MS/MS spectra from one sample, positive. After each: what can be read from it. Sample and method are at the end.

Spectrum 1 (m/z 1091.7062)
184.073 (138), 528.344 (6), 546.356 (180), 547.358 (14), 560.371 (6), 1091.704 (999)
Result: Tentative composition C56H105N2O14P2+. This ion alone may not settle the call.

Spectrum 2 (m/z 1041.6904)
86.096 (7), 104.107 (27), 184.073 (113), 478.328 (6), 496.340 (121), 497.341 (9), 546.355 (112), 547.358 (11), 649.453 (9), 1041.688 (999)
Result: Small ions: 104.107 C5H14NO+, 86.096 C5H12N+. Commonly read as 104.107 (choline), though other structures fit. No formula scored well. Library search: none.

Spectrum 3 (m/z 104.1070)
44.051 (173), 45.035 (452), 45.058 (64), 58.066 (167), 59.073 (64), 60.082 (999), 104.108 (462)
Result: Composition C5H14NO+; not identified further. Possibly formed in the source.

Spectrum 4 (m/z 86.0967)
56.050 (999, C3H6N+ loss of C2H6), 65.584 (110), 71.073 (421)
Result: Composition C5H12N+; not identified further. Possibly formed in the source.

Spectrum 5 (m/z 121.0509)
52.019 (113, C3H2N+ loss of C2H3N3), 67.029 (129, C3H3N2+ loss of C2H2N2), 94.040 (894, C4H4N3+ loss of HCN), 121.051 (999, C5H5N4+ (precursor))
Result: [M+H]+ of C5H4N4, probably Purine, c1ncc2nc[nH]c2n1.
Ranked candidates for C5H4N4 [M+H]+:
- Purine, c1ncc2nc[nH]c2n1 (86%)
- not listed (14%)

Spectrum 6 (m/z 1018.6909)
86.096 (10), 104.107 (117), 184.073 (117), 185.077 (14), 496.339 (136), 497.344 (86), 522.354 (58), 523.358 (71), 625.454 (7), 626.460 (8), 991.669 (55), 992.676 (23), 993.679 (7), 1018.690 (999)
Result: Small ions: 104.107 C5H14NO+, 86.096 C5H12N+. Commonly read as 104.107 (choline), though other structures fit. No formula scored well. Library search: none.

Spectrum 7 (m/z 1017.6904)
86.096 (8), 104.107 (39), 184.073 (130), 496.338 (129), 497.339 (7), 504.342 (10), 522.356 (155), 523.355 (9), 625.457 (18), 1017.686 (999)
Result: Small ions: 104.107 C5H14NO+, 86.096 C5H12N+. Commonly read as 104.107 (choline), though other structures fit. No formula scored well. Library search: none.

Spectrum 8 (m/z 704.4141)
86.097 (35), 184.073 (999, C5H15NO4P+), 686.401 (61, C35H61NO10P+ loss of H2O), 704.412 (734, C35H63NO11P+ (precursor))
Result: Tentative composition C35H63NO11P+.

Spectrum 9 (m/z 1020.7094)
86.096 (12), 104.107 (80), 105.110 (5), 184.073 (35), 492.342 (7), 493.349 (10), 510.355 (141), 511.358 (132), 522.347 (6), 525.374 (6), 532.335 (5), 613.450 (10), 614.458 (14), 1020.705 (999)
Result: Small ions: 104.107 C5H14NO+, 86.096 C5H12N+. Commonly read as 104.107 (choline), though other structures fit. No formula scored well. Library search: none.

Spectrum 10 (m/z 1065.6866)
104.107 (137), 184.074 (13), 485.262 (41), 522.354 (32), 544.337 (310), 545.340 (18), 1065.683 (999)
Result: Composition C52H104N2NaO14P2+; not identified further.

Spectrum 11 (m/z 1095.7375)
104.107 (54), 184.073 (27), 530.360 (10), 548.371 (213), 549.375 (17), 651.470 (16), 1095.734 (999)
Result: Composition C56H109N2O14P2+; not identified further. This ion alone may not settle the call.

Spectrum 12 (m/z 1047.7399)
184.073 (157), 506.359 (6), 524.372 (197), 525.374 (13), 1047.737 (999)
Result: Tentative composition C52H109N2O14P2+.

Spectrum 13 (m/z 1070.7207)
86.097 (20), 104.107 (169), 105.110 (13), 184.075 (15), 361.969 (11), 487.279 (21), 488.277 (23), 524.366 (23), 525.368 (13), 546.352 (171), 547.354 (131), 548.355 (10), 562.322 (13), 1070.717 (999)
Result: Small ions: 104.107 C5H14NO+, 86.097 C5H12N+. Commonly read as 104.107 (choline), though other structures fit. No formula scored well. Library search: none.

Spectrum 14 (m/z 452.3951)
43.055 (65, C3H7+), 45.034 (401, C2H5O+), 57.070 (245, C4H9+), 71.086 (201, C5H11+), 85.101 (123, C6H13+), 89.060 (999), 97.102 (44, C7H13+), 133.086 (319), 151.095 (51), 177.111 (116), 195.123 (50, C8H19O5+), 239.148 (84, C10H23O6+), 417.368 (65), 435.368 (120, C24H51O6+ loss of NH3)
Result: Tentatively CCCCCCCCCCCCCCOCCOCCOCCOCCOCCO or a related isomer (C24H50O6, [M+NH4]+).
Ranked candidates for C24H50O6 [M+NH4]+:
- CCCCCCCCCCCCCCOCCOCCOCCOCCOCCO (63%)
- not listed (37%)

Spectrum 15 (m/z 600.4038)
184.073 (999, C5H15NO4P+), 341.304 (107, C21H41O3+), 600.402 (114, C32H59NO7P+ (precursor))
Result: A weak lead: LPC 24:4, C32H58NO7P, [M+H]+.

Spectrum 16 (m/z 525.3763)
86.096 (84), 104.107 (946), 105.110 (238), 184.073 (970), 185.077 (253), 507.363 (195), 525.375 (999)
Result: Losses from the precursor: H2O to 507.363. Small ions: 104.107 C5H14NO+, 86.096 C5H12N+. Commonly read as 104.107 (choline), though other structures fit. No formula scored well. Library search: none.

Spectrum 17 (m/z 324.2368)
69.070 (99, C5H9+), 83.086 (77, C6H11+), 95.085 (39), 109.101 (48, C8H13+), 112.076 (999, C6H10NO+), 123.117 (133, C9H15+), 146.063 (308, C6H12NOS+), 324.236 (78, C19H34NOS+ (precursor))
Result: Tentative composition C19H34NOS+.

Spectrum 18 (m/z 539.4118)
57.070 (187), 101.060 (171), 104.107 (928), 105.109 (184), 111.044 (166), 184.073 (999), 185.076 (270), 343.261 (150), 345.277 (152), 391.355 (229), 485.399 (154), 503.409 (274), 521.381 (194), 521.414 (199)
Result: Small ions: 104.107 C5H14NO+, 101.060 C5H9O2+, 57.070 C4H9+. Commonly read as 104.107 (choline), though other structures fit. No formula scored well. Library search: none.

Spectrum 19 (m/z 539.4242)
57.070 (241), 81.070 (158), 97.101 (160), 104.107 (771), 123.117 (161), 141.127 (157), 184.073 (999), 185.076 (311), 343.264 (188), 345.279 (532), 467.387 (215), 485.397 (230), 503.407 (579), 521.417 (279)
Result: Small ions: 141.127 C9H17O+, 123.117 C9H15+, 104.107 C5H14NO+, 97.101 C7H13+, 81.070 C6H9+, 57.070 C4H9+. Commonly read as 104.107 (choline), though other structures fit. No formula scored well. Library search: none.

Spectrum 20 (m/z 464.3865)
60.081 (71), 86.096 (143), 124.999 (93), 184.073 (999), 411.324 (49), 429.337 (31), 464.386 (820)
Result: Small ions: 86.096 C5H12N+, 60.081 C3H10N+. Tentative formulas, best first: C25H55NO4P+ 0.12. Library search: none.

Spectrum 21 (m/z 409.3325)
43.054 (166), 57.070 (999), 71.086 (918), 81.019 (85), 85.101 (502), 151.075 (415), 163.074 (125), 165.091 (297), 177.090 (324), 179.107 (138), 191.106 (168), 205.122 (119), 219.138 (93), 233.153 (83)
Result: Tentative formulas, best first: C25H45O4+ 0.85. The first would be C25H44O4 as [M+H]+. Assuming C25H45O4+: fragments: 219.138 C14H19O2+, 205.122 C13H17O2+, 191.106 C12H15O2+, 179.107 C11H15O2+, 177.090 C11H13O2+, 165.091 C10H13O2+, 163.074 C10H11O2+, 151.075 C9H11O2+, 85.101 C6H13+, 81.019 CH5O4+, 71.086 C5H11+, 57.070 C4H9+, 43.054 C3H7+. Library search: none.

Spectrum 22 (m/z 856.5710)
184.073 (681, C5H15NO4P+), 797.489 (25), 820.545 (55, C46H79NO9P+ loss of 2 H2O), 838.554 (184), 839.563 (38), 856.567 (999, C46H83NO11P+ (precursor))
Result: Tentative composition C46H83NO11P+.

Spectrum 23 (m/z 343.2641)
67.054 (368, C5H7+), 81.070 (487, C6H9+), 95.085 (455, C7H11+), 105.069 (273, C8H9+), 109.100 (318, C8H13+), 119.084 (353), 121.100 (434, C9H13+), 131.085 (386, C10H11+), 133.101 (315, C10H13+), 147.116 (435, C11H15+), 173.132 (275, C13H17+), 293.225 (275, C22H29+ loss of CH6O2), 311.237 (327, C22H31O+ loss of CH4O), 343.263 (999, C23H35O2+ (precursor))
Result: A weak lead: FA 22:6 methyl ester, C23H34O2, [M+H]+.

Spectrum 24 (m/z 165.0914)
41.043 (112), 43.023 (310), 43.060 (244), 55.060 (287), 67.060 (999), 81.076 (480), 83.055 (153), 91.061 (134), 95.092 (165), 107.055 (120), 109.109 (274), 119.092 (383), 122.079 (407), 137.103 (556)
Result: Tentative composition C10H13O2+. Some main peaks are unassigned, so the spectrum may be mixed.

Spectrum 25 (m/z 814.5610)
86.096 (33), 184.073 (999, C5H15NO4P+), 646.406 (227, C33H61NO9P+), 778.536 (627, C44H77NO8P+ loss of 2 H2O), 779.541 (104), 796.547 (502, C44H79NO9P+ loss of H2O), 797.551 (83), 814.555 (336, C44H81NO10P+ (precursor))
Result: Tentative composition C44H81NO10P+.

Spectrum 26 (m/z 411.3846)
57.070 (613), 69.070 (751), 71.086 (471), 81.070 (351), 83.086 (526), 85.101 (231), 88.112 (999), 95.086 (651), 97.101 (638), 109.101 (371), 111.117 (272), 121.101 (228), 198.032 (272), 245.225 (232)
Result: Small ions: 121.101 C9H13+, 111.117 C8H15+, 109.101 C8H13+, 97.101 C7H13+, 95.086 C7H11+, 88.112 C5H14N+, 85.101 C6H13+, 83.086 C6H11+, 81.070 C6H9+, 71.086 C5H11+, 69.070 C5H9+, 57.070 C4H9+. No formula scored well. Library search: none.

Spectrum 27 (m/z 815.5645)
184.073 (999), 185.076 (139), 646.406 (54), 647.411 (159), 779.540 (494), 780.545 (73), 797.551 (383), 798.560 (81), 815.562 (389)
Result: Tentative composition C44H81NO10P+. The selected precursor is its M+1 isotope peak.

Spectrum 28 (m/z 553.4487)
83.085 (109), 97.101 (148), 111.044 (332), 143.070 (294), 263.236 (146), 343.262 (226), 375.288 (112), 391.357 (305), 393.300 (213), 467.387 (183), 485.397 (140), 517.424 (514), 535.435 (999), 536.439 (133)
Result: Losses from the precursor: H2O to 535.435, 2 H2O to 517.424. Tentative formulas, best first: C33H61O6+ 0.83; C34H57N4O2+ 0.17. The first would be C33H60O6 as [M+H]+. Assuming C33H61O6+: fragment formulas: 535.435 C33H59O5+, 517.424 C33H57O4+, 485.397 C32H53O3+, 467.387 C32H51O2+, 393.300 C24H41O4+, 391.357 C26H47O2+, 263.236 C18H31O+, 143.070 C7H11O3+, 111.044 C6H7O2+, 97.101 C7H13+, 83.085 C6H11+. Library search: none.

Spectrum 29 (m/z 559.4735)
67.054 (21, C5H7+), 69.069 (23, C5H9+), 81.070 (31, C6H9+), 83.085 (27, C6H11+), 95.086 (139, C7H11+), 104.107 (62), 109.101 (28, C8H13+), 121.100 (36, C9H13+), 319.263 (24, C21H35O2+), 417.371 (27, C28H49O2+), 501.330 (103), 523.450 (45, C36H59O2+ loss of 2 H2O), 541.460 (85, C36H61O3+ loss of H2O), 559.472 (999, C36H63O4+ (precursor))
Result: Tentative composition C36H63O4+.

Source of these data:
Organism: Homo sapiens
Acquired on: 6545 Q-TOF LC/MS
Study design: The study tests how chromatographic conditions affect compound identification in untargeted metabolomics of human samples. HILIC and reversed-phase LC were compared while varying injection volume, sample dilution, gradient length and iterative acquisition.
Dose: 10 uL injection
Title: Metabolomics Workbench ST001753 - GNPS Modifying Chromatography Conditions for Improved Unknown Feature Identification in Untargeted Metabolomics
